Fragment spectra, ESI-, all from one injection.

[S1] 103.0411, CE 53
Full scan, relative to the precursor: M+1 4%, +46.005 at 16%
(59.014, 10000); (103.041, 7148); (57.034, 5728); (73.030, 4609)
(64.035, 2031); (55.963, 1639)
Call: No confident match or formula. Eluted at 16.1 min.

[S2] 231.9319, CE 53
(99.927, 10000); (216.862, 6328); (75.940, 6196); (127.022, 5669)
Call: Reads as inorganic or metal-containing ion. Eluted at 16.3 min.

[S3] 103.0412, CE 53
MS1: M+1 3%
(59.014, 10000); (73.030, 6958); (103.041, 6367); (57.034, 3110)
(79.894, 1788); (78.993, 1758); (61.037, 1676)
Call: Unknown. Eluted at 16.5 min.

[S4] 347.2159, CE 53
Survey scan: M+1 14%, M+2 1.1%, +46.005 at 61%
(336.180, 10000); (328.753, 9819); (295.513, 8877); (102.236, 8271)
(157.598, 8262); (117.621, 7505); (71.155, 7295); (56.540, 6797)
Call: Tentative composition C12H27N8O4-. Another ion of the same compound would help confirm this. Some main peaks are unassigned, so the spectrum may be mixed. Eluted at 16.5 min.

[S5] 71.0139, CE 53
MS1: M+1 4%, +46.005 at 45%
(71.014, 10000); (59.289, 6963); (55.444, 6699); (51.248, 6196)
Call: Tentative composition C3H3O2-. Another ion of the same compound would help confirm this. Some main peaks are unassigned, so the spectrum may be mixed. Eluted at 16.8 min.

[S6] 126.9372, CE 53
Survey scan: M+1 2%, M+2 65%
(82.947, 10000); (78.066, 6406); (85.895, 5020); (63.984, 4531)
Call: Reads as inorganic or metal-containing ion. Eluted at 17.1 min.

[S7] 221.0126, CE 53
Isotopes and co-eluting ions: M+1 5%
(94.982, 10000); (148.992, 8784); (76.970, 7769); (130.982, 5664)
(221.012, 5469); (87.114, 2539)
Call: Reads as inorganic or metal-containing ion. Eluted at 17.2 min.

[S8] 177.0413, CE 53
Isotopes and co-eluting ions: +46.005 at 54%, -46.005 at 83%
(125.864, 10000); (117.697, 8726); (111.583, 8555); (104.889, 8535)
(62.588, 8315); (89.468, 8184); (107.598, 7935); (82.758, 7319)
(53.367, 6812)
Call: Tentative composition C7H5N4O2-. Another ion of the same compound would help confirm this. Some main peaks are unassigned, so the spectrum may be mixed. Eluted at 17.4 min.

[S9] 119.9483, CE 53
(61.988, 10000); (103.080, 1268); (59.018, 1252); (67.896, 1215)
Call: Reads as inorganic or metal-containing ion. Eluted at 17.4 min.

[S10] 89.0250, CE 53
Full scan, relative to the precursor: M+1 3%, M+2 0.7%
(89.025, 10000) C3H5O3- precursor; (71.014, 316) C3H3O2- (loss of H2O); (87.009, 247); (72.993, 58) C2HO3- (loss of CH4)
Call: Likely formula C3H6O3 ([M-H]-, ion C3H5O3-). Eluted at 17.4 min.
Structure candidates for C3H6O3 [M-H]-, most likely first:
  Lactic acid, CC(O)C(=O)O: 17%
  1,1-dihydroxypropan-2-one, CC(=O)C(O)O: 8%
  Dihydroxyacetone, O=C(CO)CO: 6%
  prop-2-ene-1,1,2-triol, C=C(O)C(O)O: 5%
  3,3-dihydroxypropanal, O=CCC(O)O: 4%
  something else: 60%

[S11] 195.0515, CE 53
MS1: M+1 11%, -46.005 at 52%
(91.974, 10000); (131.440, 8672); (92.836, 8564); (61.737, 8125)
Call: Tentative composition C7H7N4O3-. This scan alone may not settle the call. Some main peaks are unassigned, so the spectrum may be mixed. Eluted at 17.4 min.

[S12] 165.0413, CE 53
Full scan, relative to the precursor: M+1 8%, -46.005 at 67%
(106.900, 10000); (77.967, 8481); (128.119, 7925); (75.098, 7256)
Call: Tentative composition C6H5N4O2-. Some main peaks are unassigned, so the spectrum may be mixed. Eluted at 17.6 min.

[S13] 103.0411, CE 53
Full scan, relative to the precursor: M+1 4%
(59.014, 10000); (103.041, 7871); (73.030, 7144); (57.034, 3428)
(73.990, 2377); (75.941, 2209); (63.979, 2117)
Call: No confident match or formula. Eluted at 17.7 min.

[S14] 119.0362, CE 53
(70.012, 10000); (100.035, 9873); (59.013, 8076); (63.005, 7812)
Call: Tentative composition C5H3N4-. Some main peaks are unassigned, so the spectrum may be mixed. The spectrum may be mixed. Eluted at 17.8 min.

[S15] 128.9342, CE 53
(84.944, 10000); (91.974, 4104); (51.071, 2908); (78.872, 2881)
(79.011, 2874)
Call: Reads as inorganic or metal-containing ion. The spectrum may be mixed. Eluted at 17.8 min.

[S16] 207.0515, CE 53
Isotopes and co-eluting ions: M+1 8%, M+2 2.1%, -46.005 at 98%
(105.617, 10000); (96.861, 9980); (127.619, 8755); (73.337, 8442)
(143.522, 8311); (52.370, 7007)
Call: Tentative composition C7H11O7-. This scan alone may not settle the call. Some main peaks are unassigned, so the spectrum may be mixed. Eluted at 17.8 min.

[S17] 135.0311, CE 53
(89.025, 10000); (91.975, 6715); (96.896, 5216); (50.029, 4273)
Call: Ion formula C5H3N4O-; adduct and structure open. The spectrum may be mixed. Eluted at 18.2 min.

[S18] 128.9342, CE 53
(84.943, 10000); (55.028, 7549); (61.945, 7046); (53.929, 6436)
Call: Reads as inorganic or metal-containing ion. The spectrum may be mixed. Eluted at 18.2 min.

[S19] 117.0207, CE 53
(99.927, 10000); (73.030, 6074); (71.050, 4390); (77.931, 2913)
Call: Tentative composition C5HN4-. Another ion of the same compound would help confirm this. The spectrum may be mixed. Eluted at 18.2 min.

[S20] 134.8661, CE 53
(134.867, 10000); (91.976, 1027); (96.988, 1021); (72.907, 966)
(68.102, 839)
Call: Reads as inorganic or metal-containing ion. Eluted at 18.3 min.

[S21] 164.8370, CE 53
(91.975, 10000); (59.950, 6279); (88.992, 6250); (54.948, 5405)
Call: Reads as inorganic or metal-containing ion. Eluted at 18.3 min.

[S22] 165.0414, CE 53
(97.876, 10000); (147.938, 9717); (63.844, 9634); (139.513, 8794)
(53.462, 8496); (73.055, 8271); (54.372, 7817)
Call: Tentative composition C6H5N4O2-. Some main peaks are unassigned, so the spectrum may be mixed. The spectrum may be mixed. Eluted at 18.4 min.

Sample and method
Species: Rattus norvegicus
Instrument: Thermo Q Exactive Orbitrap
Material: serum
Time: 3 weeks treatment
Dose: 15 mg/kg/day
Treatment: fluoxetine
Health: control (group housed)
Run details: group: Control
Study: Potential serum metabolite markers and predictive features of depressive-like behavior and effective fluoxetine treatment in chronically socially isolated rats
